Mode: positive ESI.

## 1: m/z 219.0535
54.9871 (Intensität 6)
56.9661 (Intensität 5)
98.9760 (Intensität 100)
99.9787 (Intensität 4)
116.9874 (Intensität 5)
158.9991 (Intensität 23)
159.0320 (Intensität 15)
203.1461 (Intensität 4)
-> Reads as metal adduct ion. Observed at 1.1 min.

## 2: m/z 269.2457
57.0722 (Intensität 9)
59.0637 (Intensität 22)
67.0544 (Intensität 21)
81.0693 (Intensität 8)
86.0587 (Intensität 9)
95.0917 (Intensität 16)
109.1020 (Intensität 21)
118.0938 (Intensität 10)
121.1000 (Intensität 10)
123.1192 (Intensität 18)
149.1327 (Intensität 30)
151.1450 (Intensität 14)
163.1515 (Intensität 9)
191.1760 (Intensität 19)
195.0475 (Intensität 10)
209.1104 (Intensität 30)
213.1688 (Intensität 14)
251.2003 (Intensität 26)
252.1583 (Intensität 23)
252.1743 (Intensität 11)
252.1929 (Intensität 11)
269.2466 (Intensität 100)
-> Best ion formula, uncertain: C17H33O2+. A better scan would help confirm this. Observed at 1.1 min.

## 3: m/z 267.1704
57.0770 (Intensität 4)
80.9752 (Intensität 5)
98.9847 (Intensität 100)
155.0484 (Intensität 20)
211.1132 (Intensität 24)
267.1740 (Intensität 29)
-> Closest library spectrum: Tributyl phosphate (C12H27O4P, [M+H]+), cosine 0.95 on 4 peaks; too weak to name it. Formula candidates: C12H28O4P+, score 0.15. Observed at 1.2 min.

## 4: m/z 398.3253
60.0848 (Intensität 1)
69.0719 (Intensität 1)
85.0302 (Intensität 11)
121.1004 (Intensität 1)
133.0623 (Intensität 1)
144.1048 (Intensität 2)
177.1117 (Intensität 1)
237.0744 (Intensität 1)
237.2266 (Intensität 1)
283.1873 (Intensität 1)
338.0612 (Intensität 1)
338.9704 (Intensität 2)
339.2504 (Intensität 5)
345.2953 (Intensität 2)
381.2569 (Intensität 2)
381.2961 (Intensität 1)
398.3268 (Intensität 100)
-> Best ion formula, uncertain: C23H44NO4+. A better scan would help confirm this. Observed at 1.2 min.

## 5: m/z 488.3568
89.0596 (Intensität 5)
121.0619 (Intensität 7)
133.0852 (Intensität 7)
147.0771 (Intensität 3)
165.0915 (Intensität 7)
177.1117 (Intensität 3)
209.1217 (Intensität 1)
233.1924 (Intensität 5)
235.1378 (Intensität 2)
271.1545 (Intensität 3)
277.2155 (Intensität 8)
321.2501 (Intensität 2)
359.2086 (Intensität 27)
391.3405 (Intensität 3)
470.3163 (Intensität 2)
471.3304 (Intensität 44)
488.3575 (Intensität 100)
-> Likely CC(C)(C)CC(C)(C)c1ccc(OCCOCCOCCOCCOCCOCCO)cc1 (C26H46O7, [M+NH4]+). Observed at 1.2 min.
Annotated peaks: 488.3575 = C26H50NO7+ (precursor); 471.3304 = C26H47O7+ loss of NH3; 391.3405 = C22H47O5+ loss of C4H3NO2; 359.2086 = C18H31O7+; 271.1545 = C14H23O5+; 165.0915 = C10H13O2+
Structure candidates for C26H46O7 [M+NH4]+, most likely first: 77% CC(C)(C)CC(C)(C)c1ccc(OCCOCCOCCOCCOCCOCCO)cc1; 23% something else

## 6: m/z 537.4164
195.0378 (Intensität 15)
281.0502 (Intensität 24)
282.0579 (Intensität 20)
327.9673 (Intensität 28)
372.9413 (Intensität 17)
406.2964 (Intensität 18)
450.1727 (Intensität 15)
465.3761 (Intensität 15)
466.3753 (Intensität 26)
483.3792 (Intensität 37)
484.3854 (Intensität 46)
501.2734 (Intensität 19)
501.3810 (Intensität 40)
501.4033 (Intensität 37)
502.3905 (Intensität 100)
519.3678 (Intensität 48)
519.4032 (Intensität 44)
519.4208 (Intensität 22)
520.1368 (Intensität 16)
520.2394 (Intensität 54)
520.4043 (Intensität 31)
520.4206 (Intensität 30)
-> Unassigned. Observed at 1.3 min.

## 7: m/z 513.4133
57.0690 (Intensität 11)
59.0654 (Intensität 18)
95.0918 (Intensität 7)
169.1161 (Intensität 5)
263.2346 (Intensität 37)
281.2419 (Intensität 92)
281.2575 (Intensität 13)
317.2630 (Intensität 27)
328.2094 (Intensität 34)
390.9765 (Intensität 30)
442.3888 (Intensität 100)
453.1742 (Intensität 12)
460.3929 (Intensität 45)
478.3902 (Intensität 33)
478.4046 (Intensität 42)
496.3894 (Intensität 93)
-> Mass differences fit NH3 to 496.3894. Low-mass fragments fit 57.0690 C4H9+. Observed at 1.4 min.

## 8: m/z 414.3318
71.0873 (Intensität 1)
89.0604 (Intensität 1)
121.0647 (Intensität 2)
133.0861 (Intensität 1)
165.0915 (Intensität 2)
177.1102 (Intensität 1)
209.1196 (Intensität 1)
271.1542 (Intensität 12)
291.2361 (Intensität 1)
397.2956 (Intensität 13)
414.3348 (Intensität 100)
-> Formula candidates: C22H44N3O4+, score 0.45. Observed at 1.6 min.

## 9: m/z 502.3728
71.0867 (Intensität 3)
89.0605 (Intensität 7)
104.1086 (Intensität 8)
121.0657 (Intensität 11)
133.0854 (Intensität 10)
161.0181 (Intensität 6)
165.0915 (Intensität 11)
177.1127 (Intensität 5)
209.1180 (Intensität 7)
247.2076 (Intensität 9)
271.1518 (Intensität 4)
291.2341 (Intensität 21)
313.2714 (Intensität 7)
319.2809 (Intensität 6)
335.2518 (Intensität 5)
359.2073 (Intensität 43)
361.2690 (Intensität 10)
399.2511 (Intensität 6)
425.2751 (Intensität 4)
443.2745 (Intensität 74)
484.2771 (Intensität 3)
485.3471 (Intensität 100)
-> Best ion formula, uncertain: C27H52NO7+. Observed at 1.6 min.
Annotated peaks: 485.3471 = C27H49O7+ loss of NH3; 359.2073 = C18H31O7+; 247.2076 = C17H27O+; 209.1180 = C12H17O3+; 165.0915 = C10H13O2+; 121.0657 = C8H9O+
Structure candidates for C27H48O7 [M+NH4]+, most likely first: 38% CCCCCCCCCc1ccc(OCCOCCOCCOCCOCCOCCO)cc1; 62% something else

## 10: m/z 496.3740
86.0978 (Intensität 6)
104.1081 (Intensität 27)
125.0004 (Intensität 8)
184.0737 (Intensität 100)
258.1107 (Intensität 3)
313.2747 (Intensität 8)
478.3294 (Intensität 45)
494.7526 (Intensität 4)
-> C25H55NO6P+; most likely C25H54NO6P as [M+H]+. No structure assigned. Likely class: Glycerophospholipids. Observed at 1.8 min.
Annotated peaks: 313.2747 = C19H37O3+; 184.0737 = C5H15NO4P+; 125.0004 = C2H6O4P+; 104.1081 = C5H14NO+
Structure candidates for C25H54NO6P [M+H]+, most likely first: 30% 1-O-hexadecyl-2-C-methyl-3-phosphatidylcholine, CCCCCCCCCCCCCCCCOCC(C)(O)COP(=O)([O-])OCC[N+](C)(C)C; 6% 1-O-Hexadecyl-2-O-methyl-rac-glycero-3-phosphocholine, CCCCCCCCCCCCCCCCOCC(COP(=O)([O-])OCC[N+](C)(C)C)OC; 64% something else

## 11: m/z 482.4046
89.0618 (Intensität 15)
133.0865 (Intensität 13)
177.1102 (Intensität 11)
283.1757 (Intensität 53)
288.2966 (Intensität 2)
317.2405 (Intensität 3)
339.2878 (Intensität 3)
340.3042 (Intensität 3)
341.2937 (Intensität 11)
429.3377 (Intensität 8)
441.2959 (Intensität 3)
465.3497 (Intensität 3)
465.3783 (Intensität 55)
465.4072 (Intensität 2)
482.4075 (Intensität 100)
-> C25H56NO7+; most likely C25H52O7 as [M+NH4]+. No structure assigned. Likely class: Organooxygen compounds. A better scan would help confirm this. Observed at 1.9 min.
Annotated peaks: 482.4075 = C25H56NO7+ (precursor); 465.3783 = C25H53O7+ loss of NH3; 283.1757 = C12H27O7+
Structure candidates for C25H52O7 [M+NH4]+, most likely first: 27% CCCCCCCCCCCCCOCCOCCOCCOCCOCCOCCO; 12% CC(C)CCCCCCCCCCOCCOCCOCCOCCOCCOCCO; 61% something else

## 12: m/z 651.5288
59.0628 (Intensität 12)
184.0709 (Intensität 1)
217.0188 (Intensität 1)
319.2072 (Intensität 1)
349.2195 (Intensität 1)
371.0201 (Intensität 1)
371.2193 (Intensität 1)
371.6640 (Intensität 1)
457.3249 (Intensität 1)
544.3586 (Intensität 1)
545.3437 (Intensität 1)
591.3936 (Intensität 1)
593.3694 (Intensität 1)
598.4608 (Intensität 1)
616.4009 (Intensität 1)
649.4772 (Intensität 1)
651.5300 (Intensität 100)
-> The ion is C38H71N2O6+. Another ion of the same compound would help confirm this. Observed at 2.0 min.

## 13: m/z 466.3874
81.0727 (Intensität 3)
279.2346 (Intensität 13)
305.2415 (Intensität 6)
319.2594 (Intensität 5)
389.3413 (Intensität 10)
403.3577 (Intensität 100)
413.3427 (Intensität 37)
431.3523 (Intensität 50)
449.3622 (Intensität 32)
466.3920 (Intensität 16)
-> Tentatively the lipid FA 28:4;O2 (C28H48O4, [M+NH4]+). Observed at 2.0 min.
Annotated peaks: 466.3920 = C28H52NO4+ (precursor); 449.3622 = C28H49O4+ loss of NH3; 431.3523 = C28H47O3+ loss of H2O + NH3; 413.3427 = C28H45O2+ loss of 2 H2O + NH3; 403.3577 = C27H47O2+ loss of CH5NO2; 389.3413 = C26H45O2+ loss of C2H7NO2

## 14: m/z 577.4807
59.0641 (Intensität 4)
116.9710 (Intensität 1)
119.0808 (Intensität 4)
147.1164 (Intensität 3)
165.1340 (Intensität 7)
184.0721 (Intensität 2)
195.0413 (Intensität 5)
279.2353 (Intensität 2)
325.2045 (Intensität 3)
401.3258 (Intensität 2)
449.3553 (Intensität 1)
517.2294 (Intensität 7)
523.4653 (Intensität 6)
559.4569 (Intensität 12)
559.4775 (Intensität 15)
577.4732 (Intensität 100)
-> Low-mass fragments fit 147.1164 C11H15+, 119.0808 C4H11N2O2+. Observed at 2.1 min.

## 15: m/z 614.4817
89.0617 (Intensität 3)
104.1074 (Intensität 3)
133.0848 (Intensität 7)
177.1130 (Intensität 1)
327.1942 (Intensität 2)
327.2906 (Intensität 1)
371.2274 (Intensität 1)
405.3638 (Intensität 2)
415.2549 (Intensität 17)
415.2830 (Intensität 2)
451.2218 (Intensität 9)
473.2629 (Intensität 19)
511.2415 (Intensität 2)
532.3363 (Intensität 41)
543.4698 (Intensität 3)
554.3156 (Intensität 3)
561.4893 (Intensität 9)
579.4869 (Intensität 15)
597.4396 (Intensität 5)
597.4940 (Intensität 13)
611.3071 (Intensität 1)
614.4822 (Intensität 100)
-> The ion is C31H68NO10+. A better scan would help confirm this. Observed at 2.1 min.

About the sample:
Source: Homo sapiens
Material: fasted plasma
Clinical group: bipolar disorder (type I)
Method: positive mode QTOF
Title: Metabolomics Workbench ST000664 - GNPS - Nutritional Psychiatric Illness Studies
